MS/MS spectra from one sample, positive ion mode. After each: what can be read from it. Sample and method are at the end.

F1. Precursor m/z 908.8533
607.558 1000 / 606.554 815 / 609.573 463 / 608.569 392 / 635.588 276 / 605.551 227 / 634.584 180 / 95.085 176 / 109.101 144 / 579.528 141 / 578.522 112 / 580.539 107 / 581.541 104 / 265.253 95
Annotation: Ion formula C57H112NO6+; adduct and structure open. What was isolated is the M+2 isotope of that ion. tR 4350 s.

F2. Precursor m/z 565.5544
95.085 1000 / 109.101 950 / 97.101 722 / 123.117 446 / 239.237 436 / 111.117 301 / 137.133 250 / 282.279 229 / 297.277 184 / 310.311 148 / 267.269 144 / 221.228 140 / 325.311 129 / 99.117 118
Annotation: Formula candidates: C37H73O3+ (score 0.75, explains 77%). The first would be C37H72O3 as [M+H]+. If C37H73O3+: assigned ions: 325.311 C21H41O2+, 267.269 C18H35O+, 239.237 C16H31O+, 137.133 C10H17+, 123.117 C9H15+, 111.117 C8H15+, 109.101 C8H13+, 99.117 C7H15+, 97.101 C7H13+, 95.085 C7H11+. tR 4328 s.

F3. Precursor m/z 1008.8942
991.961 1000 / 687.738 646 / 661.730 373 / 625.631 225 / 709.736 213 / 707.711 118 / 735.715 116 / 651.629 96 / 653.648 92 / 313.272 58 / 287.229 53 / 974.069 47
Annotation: Tentative composition C65H118NO6+. tR 4352 s.

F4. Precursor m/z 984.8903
685.675 1000 <C46H87NO2+•> / 967.915 767 / 603.608 386 <C41H79O2+> / 601.589 226 <C41H77O2+> / 687.700 171 <C47H91O2+> / 657.653 121 <C45H85O2+> / 949.931 95 / 631.655 82 / 629.723 82 / 663.681 82 <C48H87+> / 683.706 74 <C48H91O+> / 662.695 73 / 659.682 69 / 711.685 56 <C45H91O5+>
Annotation: Tentative composition C63H118NO6+. A better scan would help confirm this. tR 4357 s.

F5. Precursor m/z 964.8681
681.580 1000 <C45H77O4+> / 659.598 813 <C43H79O4+> / 707.597 558 <C47H79O4+> / 625.524 487 / 682.578 459 <C44H76NO4+> / 619.601 402 <C41H79O3+> / 603.531 316 / 660.598 312 / 95.085 306 <C7H11+> / 97.101 247 <C7H13+> / 679.564 237 <C45H75O4+> / 653.554 206 / 683.583 197 / 597.487 196 <C39H65O4+>
Annotation: Tentative composition C63H114NO5+. A better scan would help confirm this. tR 4360 s.

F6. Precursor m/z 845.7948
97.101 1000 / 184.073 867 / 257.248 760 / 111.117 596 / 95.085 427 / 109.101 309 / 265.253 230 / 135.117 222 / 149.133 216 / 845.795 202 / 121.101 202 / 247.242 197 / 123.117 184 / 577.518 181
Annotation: Small ions: 149.133 C11H17+, 135.117 C10H15+, 123.117 C9H15+, 121.101 C9H13+, 111.117 C8H15+, 109.101 C8H13+, 97.101 C7H13+, 95.085 C7H11+. tR 4341 s.

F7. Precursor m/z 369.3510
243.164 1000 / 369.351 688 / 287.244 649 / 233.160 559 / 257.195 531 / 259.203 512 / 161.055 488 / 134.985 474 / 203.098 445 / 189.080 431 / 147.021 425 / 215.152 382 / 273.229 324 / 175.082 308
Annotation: Ion formula C27H45+; adduct and structure open. A better scan would help confirm this. Some main peaks are unassigned, so the spectrum may be mixed. tR 4330 s.

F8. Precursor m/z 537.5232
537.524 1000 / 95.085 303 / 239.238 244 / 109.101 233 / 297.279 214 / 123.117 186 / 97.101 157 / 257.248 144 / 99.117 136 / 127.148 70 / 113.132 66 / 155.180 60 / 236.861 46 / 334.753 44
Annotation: Formula candidates: C35H69O3+ (score 0.76, explains 66%). The first would be C35H68O3 as [M+H]+. If C35H69O3+: peaks explained: 297.279 C19H37O2+, 257.248 C16H33O2+, 239.238 C16H31O+, 127.148 C9H19+, 123.117 C9H15+, 113.132 C8H17+, 109.101 C8H13+, 99.117 C7H15+, 97.101 C7H13+, 95.085 C7H11+. tR 4346 s.

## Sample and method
Species: Homo sapiens
MS platform: LTQ Orbitrap Velos
Time: 12 hours
Material: Calu-3 2B4 cells
Method: lipidomics, positive mode
Treatment: MERS-CoV delta4b mutant infection
Project: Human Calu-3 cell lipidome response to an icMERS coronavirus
